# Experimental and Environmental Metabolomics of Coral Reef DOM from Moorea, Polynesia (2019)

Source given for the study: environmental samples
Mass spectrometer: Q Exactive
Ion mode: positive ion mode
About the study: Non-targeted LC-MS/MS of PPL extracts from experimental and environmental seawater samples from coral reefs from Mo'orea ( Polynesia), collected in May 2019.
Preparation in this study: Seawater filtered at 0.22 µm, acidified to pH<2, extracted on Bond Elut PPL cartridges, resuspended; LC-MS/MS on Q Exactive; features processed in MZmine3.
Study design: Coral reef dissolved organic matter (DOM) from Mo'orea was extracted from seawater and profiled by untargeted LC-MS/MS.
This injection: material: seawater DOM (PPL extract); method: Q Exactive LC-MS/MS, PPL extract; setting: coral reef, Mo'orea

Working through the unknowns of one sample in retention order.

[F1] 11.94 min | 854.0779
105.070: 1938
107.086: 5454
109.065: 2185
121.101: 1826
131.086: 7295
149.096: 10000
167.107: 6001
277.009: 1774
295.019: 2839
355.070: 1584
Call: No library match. No confident formula. By mass alone: 167.107 C10H15O2+, 149.096 C10H13O+, 131.086 C10H11+, 121.101 C9H13+, 109.065 C7H9O+, 107.086 C8H11+, 105.070 C8H9+.

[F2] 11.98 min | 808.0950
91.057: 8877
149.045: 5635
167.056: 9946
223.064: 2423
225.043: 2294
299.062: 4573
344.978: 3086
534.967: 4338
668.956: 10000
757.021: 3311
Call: Likely siloxane background ion.

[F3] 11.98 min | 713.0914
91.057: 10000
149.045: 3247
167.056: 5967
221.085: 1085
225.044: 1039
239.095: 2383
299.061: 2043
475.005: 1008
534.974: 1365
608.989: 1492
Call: Likely siloxane background ion.

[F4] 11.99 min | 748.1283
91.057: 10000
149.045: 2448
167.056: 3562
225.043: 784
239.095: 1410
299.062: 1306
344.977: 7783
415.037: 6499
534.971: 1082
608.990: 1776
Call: Likely siloxane background ion.

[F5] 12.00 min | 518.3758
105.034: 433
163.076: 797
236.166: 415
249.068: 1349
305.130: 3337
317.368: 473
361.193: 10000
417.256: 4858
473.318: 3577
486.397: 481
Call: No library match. Candidate ion formulas, none certain: C31H53NO3P+ (score 0.15, explains 69%). Precursor loses C2H7N to 473.318.

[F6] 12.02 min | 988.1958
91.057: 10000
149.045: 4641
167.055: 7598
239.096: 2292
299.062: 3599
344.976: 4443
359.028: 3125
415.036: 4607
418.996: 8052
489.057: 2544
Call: Likely siloxane background ion.

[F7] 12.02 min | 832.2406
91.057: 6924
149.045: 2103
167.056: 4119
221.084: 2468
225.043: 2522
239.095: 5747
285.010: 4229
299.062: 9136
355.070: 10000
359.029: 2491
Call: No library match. No confident formula. By mass alone: 149.045 C5H9O5+.

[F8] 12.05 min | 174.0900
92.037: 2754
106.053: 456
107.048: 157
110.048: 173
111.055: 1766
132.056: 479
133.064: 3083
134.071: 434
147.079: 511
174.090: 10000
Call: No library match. No confident formula. Precursor loses HCN to 147.079. By mass alone: 134.071 C7H8N3+, 132.056 C7H6N3+.

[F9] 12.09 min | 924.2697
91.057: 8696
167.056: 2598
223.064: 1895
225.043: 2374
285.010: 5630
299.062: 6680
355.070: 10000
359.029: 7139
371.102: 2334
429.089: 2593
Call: Likely siloxane background ion.

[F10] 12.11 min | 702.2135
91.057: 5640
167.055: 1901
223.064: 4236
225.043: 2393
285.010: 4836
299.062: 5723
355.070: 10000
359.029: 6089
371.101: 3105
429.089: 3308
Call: Likely siloxane background ion.

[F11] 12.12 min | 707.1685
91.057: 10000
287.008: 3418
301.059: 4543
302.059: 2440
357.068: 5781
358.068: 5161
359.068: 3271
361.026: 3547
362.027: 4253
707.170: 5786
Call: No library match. No confident formula.

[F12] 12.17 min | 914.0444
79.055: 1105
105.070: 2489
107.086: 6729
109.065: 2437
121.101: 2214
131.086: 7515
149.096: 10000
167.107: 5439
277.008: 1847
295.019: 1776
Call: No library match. No confident formula. By mass alone: 167.107 C10H15O2+, 149.096 C10H13O+, 131.086 C10H11+, 121.101 C9H13+, 109.065 C7H9O+, 107.086 C8H11+, 105.070 C8H9+, 79.055 C6H7+.

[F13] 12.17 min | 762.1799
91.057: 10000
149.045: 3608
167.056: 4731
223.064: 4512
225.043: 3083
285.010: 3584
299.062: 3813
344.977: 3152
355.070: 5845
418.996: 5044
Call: Likely siloxane background ion.

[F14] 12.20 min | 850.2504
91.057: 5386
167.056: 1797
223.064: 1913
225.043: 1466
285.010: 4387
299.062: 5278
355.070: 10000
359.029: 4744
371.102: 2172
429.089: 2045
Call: Likely siloxane background ion.

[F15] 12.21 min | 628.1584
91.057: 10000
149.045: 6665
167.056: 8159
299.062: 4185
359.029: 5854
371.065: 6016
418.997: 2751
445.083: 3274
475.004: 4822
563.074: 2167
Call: Likely siloxane background ion.
